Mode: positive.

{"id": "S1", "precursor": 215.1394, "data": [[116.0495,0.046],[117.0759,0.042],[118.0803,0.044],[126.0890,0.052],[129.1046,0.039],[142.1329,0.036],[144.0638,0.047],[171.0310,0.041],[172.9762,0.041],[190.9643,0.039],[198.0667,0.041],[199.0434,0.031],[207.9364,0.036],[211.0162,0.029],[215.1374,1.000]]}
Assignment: Best ion formula, uncertain: C10H19N2O3+. A better scan would help confirm this. Retention 0.5 min.

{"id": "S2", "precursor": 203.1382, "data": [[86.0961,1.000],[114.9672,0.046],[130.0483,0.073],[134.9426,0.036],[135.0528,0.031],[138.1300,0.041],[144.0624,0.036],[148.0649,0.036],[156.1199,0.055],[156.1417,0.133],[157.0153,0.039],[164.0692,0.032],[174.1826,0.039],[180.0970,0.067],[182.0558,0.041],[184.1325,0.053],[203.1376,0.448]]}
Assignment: Likely formula C9H18N2O3 ([M+H]+, ion C9H19N2O3+). Class: Carboxylic acids and derivatives. A better scan would help confirm this. Retention 0.6 min.
Fragment ions: m/z 86.0961 C5H12N+ (C4H7NO3 lost); m/z 203.1376 C9H19N2O3+ precursor

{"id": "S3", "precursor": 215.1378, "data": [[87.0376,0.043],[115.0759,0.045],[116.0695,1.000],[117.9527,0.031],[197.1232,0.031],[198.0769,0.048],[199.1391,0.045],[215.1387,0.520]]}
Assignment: Likely formula C10H18N2O3 ([M+H]+, ion C10H19N2O3+). Class: Carboxylic acids and derivatives. A better scan would help confirm this. Retention 0.7 min.
Fragment ions: m/z 115.0759 C6H11O2+ (C4H8N2O lost); m/z 116.0695 C5H10NO2+ (C5H9NO lost); m/z 215.1387 C10H19N2O3+ precursor

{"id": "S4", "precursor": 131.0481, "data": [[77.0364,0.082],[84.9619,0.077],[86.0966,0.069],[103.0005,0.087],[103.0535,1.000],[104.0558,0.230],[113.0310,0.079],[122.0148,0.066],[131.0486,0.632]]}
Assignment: Precursor loses CO to 103.0535. Low-mass fragments fit 103.0535 C8H7+. Formula: undetermined. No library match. Retention 0.7 min.

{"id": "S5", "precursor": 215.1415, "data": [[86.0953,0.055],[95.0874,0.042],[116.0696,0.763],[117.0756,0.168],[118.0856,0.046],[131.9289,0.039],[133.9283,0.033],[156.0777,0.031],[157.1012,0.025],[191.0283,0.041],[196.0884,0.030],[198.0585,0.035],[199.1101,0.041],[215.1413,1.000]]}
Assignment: Formula: undetermined. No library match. Retention 0.7 min.

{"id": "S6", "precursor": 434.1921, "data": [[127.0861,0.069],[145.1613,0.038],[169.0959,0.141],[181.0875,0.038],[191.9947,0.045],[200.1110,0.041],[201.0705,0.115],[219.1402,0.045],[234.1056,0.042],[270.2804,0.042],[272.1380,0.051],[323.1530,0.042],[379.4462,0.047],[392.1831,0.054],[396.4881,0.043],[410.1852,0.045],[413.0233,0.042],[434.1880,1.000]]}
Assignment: Best ion formula, uncertain: C25H28N3O2S+. A better scan would help confirm this. Retention 0.7 min.

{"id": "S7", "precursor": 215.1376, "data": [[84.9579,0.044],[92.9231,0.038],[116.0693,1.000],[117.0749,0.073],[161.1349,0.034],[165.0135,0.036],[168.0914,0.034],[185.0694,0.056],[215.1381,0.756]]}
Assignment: Likely formula C10H18N2O3 ([M+H]+, ion C10H19N2O3+). A better scan would help confirm this. Retention 0.7 min.
Fragment ions: m/z 116.0693 C5H10NO2+ (C5H9NO lost); m/z 215.1381 C10H19N2O3+ precursor

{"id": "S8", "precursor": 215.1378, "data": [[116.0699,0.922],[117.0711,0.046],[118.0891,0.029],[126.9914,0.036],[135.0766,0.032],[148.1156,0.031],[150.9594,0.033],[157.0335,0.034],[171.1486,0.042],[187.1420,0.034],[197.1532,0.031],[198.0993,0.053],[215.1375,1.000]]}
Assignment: Likely formula C10H18N2O3 ([M+H]+, ion C10H19N2O3+). Class: Carboxylic acids and derivatives. A better scan would help confirm this. Retention 0.7 min.
Fragment ions: m/z 116.0699 C5H10NO2+ (C5H9NO lost); m/z 171.1486 C9H19N2O+ (CO2 lost); m/z 215.1375 C10H19N2O3+ precursor

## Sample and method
Organism: Homo sapiens
Mass spectrometer: maXis
Study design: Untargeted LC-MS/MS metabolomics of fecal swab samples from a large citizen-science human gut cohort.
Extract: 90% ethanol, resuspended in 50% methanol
Material: feces
Clinical group: unhealthy (not otherwise specified)
Title: AmericanGut3K dataset
MassIVE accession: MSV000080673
